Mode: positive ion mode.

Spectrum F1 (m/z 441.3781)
95.0862:25 C7H11+,
135.1183:39 C10H15+,
149.0973:42 C10H13O+,
189.1646:33 C14H21+,
233.1940:35,
235.1718:42 C15H23O2+,
287.2395:62 C20H31O+,
423.3683:26,
438.3495:112,
441.3773:1000 C30H49O2+ precursor
What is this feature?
Likely 11-oxo-alpha-amyrin, CC1CCC2(C)CCC3(C)C(=CC(=O)C4C5(C)CCC(O)C(C)(C)C5CCC43C)C2C1C (C30H48O2, [M+H]+). RT = 8.9 min.
Chance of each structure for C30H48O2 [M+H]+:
11-oxo-alpha-amyrin, CC1CCC2(C)CCC3(C)C(=CC(=O)C4C5(C)CCC(O)C(C)(C)C5CCC43C)C2C1C, p=0.70
11-oxo-beta-amyrin, CC1(C)CCC2(C)CCC3(C)C(=CC(=O)C4C5(C)CCC(O)C(C)(C)C5CCC43C)C2C1, p=0.16
not listed, p=0.14

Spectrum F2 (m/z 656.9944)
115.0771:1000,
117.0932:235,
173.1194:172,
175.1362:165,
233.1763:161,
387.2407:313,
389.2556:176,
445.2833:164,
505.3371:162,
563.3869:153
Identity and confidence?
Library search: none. No formula scored well. By mass alone: 115.0771 C6H11O2+. RT = 8.9 min

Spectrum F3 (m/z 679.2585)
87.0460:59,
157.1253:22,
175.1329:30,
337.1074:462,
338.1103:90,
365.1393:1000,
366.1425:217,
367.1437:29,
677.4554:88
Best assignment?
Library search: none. Formula candidates: C33H43O15+, score 0.26; C31H44NaO15+, score 0.13; C40H39O10+, score 0.08. RT = 9.2 min

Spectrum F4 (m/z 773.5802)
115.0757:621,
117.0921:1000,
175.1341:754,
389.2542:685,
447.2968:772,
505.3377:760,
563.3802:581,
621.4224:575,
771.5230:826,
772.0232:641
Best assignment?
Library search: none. No formula scored well. RT = 9.7 min

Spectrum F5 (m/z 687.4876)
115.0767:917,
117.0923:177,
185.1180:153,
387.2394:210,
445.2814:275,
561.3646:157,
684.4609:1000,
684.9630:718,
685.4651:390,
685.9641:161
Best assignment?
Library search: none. No formula scored well. RT = 9.1 min

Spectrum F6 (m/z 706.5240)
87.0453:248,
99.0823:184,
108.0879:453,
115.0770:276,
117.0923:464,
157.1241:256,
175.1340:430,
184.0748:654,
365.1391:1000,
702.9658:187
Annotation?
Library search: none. No formula scored well. By mass alone: 157.1241 C9H17O2+, 115.0770 C6H11O2+, 99.0823 C6H11O+, 87.0453 C4H7O2+. RT = 9.2 min

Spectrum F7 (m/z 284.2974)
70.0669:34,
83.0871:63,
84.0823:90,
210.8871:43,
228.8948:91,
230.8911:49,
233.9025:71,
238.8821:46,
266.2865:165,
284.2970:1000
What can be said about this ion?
C18H38NO+; most likely C18H37NO as [M+H]+. No structure assigned. RT = 9.3 min

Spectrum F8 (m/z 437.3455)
107.0888:24,
109.1031:24 C8H13+,
149.0975:28 C10H13O+,
173.1360:30,
175.1490:25 C13H19+,
233.1932:22 C16H25O+,
287.2399:71 C20H31O+,
419.3356:43 C30H43O+ (H2O lost),
423.3670:21,
437.3462:1000 C30H45O2+ precursor
What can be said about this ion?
Ion formula probably C30H45O2+. RT = 8.9 min

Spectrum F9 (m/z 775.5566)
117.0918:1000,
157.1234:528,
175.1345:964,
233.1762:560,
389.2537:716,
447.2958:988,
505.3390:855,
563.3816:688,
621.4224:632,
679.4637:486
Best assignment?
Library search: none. No formula scored well. RT = 9.6 min

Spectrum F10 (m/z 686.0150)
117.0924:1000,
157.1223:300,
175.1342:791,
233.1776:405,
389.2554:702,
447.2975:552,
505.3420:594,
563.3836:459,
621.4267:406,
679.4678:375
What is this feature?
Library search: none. No formula scored well. RT = 9.0 min

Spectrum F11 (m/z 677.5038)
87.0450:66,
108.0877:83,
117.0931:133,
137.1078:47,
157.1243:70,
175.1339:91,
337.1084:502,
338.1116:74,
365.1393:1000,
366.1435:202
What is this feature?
Ion formula probably C37H70N2NaO7+. This scan alone may not settle the call. RT = 9.0 min

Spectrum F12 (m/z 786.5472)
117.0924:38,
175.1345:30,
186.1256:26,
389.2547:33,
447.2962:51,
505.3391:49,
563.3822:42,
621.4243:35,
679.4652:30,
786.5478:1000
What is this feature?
Ion formula probably C44H78NNaO7P+. This ion alone may not settle the call. RT = 9.6 min

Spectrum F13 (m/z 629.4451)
97.0672:109,
115.0768:1000 C6H11O2+,
173.1200:93,
311.1865:180,
329.2016:120,
387.2387:225,
445.2894:132,
503.3253:109,
626.4166:195,
627.4226:124
What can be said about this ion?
Ion formula probably C36H62NaO7+. This scan alone may not settle the call. RT = 8.7 min

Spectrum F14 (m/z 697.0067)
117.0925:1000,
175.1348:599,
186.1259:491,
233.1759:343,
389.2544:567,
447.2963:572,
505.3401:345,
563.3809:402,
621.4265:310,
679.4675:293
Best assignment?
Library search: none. No formula scored well. By mass alone: 117.0925 C6H13O2+. RT = 9.0 min

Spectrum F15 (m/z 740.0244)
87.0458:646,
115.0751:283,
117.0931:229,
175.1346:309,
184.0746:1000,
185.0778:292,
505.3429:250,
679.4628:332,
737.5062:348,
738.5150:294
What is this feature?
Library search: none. No formula scored well. By mass alone: 87.0458 C4H7O2+. RT = 9.6 min

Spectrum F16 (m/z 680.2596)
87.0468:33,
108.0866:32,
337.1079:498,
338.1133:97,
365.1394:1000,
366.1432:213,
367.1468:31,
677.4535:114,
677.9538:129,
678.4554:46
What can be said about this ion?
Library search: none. Formula candidates: C32H42NO15+, score 0.14. RT = 9.1 min

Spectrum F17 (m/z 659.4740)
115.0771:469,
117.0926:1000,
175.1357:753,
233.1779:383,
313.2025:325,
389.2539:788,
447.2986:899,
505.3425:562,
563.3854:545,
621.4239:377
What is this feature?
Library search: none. No formula scored well. By mass alone: 117.0926 C6H13O2+, 115.0771 C6H11O2+. RT = 8.9 min

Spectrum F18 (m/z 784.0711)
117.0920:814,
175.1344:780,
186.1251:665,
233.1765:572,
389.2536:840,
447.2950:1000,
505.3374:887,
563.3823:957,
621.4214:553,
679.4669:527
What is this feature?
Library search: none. No formula scored well. RT = 9.6 min

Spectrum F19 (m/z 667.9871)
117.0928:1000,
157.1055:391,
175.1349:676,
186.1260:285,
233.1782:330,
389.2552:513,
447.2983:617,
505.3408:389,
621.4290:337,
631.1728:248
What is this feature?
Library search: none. No formula scored well. By mass alone: 117.0928 C6H13O2+. RT = 8.8 min

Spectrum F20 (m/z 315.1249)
105.0355:356,
149.0610:1000 C9H9O2+ (*CCOC(=O)c1ccccc1),
150.0642:103
What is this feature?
Likely Diethylene glycol dibenzoate, O=C(OCCOCCOC(=O)c1ccccc1)c1ccccc1 (C18H18O5, [M+H]+). This scan alone may not settle the call. RT = 8.7 min.
Chance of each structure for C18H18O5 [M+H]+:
Diethylene glycol dibenzoate, O=C(OCCOCCOC(=O)c1ccccc1)c1ccccc1, p=0.83
not listed, p=0.17

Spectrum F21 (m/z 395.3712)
95.0861:263 C7H11+,
109.1023:312 C8H13+,
131.0872:277 C10H11+,
133.1026:479 C10H13+,
145.1028:976 C11H13+,
147.1179:521 C11H15+,
157.1029:285 C12H13+,
159.1188:1000 C12H15+,
173.1343:271 C13H17+,
395.3713:887 C29H47+ precursor
Identity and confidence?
Ion formula probably C29H47+. Class: Steroids and steroid derivatives. RT = 9.2 min.
Chance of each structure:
Ikshusterol, CCC(CCC(C)C1CCC2C3C(O)C=C4CC(O)CCC4(C)C3CCC12C)C(C)C as [M+H-2H2O]+, p=0.19
Stigmast-4-ene-3,6-diol, CCC(CCC(C)C1CCC2C3CC(O)C4=CC(O)CCC4(C)C3CCC12C)C(C)C as [M+H-2H2O]+, p=0.04
CCC(CCC(C)C1CCC2C3C=CC4=CC=CCC4(C)C3CCC12C)C(C)C as [M+H]+, p=0.04
not listed, p=0.73

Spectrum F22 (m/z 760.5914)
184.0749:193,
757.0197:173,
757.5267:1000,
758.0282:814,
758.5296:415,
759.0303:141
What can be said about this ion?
The ion is C42H83NO8P+. This scan alone may not settle the call. Some main peaks are unassigned, so the spectrum may be mixed. RT = 9.5 min

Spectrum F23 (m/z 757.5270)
117.0922:38 C6H13O2+,
175.1350:24 C9H19O3+,
184.0748:87,
389.2541:36 C17H39N2NaO4P+,
447.2965:41,
505.3403:43,
563.3796:43,
621.4251:32,
679.4664:27,
757.5271:1000 C42H75N2NaO6P+ precursor
Best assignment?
Ion formula probably C42H75N2NaO6P+. This ion alone may not settle the call. RT = 9.4 min

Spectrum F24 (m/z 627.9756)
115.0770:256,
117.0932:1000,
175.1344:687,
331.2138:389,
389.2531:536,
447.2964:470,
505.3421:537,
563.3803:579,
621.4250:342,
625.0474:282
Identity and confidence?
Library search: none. No formula scored well. By mass alone: 115.0770 C6H11O2+. RT = 8.6 min

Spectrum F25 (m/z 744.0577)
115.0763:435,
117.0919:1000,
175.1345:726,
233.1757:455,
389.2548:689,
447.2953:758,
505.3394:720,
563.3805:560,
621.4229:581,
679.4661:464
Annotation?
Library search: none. No formula scored well. RT = 9.4 min

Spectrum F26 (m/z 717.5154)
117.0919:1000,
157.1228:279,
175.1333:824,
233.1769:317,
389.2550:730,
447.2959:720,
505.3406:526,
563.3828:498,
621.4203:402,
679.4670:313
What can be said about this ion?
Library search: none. No formula scored well. RT = 9.2 min

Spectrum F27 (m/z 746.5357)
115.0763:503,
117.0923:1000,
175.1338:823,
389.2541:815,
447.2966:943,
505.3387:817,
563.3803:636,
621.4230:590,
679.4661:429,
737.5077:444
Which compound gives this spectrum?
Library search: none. No formula scored well. RT = 9.5 min

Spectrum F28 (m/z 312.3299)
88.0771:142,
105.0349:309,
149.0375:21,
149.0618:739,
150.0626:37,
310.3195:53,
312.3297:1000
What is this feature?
The ion is C20H42NO+. This scan alone may not settle the call. RT = 8.9 min

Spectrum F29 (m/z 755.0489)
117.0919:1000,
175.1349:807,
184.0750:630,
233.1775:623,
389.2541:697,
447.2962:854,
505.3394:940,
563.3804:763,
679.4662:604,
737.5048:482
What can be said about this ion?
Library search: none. No formula scored well. RT = 9.4 min

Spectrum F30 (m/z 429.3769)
95.0865:103 C7H11+,
135.1179:61 C10H15+,
145.1022:61 C11H13+,
157.1020:60 C12H13+,
159.1182:86 C12H15+,
175.1134:168 C12H15O+,
393.3549:112 C29H45+ (2 H2O lost),
411.3656:227 C29H47O+ (H2O lost),
412.3672:71,
429.3766:1000 C29H49O2+ precursor
What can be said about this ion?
Tentatively CCC(CCC(C)C1CCC2C3C(=O)C=C4CC(O)CCC4(C)C3CCC12C)C(C)C or a related isomer (C29H48O2, [M+H]+). Class: Steroids and steroid derivatives. RT = 9.4 min.
Chance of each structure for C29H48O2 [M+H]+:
CCC(CCC(C)C1CCC2C3C(=O)C=C4CC(O)CCC4(C)C3CCC12C)C(C)C, p=0.24
6alpha-hydroxystigmast-4-en-3-one, CCC(CCC(C)C1CCC2C3CC(O)C4=CC(=O)CCC4(C)C3CCC12C)C(C)C, p=0.10
CCC(CCC(C)C1CCC2C3C(C=O)=C4CC(O)CCC4(C)C3CCC12C)C(C)C, p=0.05
not listed, p=0.61

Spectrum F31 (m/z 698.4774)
115.0760:106 C6H11O2+,
117.0925:29 C6H13O2+,
184.0740:32 C5H15NO4P+,
185.1189:37 C10H17O3+,
387.2387:26,
389.2564:25,
503.3243:30,
505.3383:21,
619.4193:21,
698.4770:1000 C38H69NO8P+ precursor
Best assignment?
Tentatively the lipid PC 30:4 (C38H68NO8P, [M+H]+). This scan alone may not settle the call. RT = 9.1 min

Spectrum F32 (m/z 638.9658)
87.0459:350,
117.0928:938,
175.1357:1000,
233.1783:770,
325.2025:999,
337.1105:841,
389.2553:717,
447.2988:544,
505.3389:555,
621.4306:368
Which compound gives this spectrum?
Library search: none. No formula scored well. By mass alone: 117.0928 C6H13O2+, 87.0459 C4H7O2+. RT = 8.6 min

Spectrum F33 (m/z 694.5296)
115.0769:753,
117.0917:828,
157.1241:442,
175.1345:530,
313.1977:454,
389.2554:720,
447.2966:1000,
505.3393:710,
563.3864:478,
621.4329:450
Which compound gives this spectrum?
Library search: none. No formula scored well. By mass alone: 157.1241 C9H17O2+, 115.0769 C6H11O2+. RT = 9.1 min

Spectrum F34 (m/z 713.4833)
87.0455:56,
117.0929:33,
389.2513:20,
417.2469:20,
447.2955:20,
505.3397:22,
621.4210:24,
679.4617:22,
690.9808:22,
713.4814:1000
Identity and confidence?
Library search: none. No formula scored well. By mass alone: 117.0929 C6H13O2+, 87.0455 C4H7O2+. RT = 9.4 min

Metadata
Species: Homo sapiens
MS platform: maXis
Preparation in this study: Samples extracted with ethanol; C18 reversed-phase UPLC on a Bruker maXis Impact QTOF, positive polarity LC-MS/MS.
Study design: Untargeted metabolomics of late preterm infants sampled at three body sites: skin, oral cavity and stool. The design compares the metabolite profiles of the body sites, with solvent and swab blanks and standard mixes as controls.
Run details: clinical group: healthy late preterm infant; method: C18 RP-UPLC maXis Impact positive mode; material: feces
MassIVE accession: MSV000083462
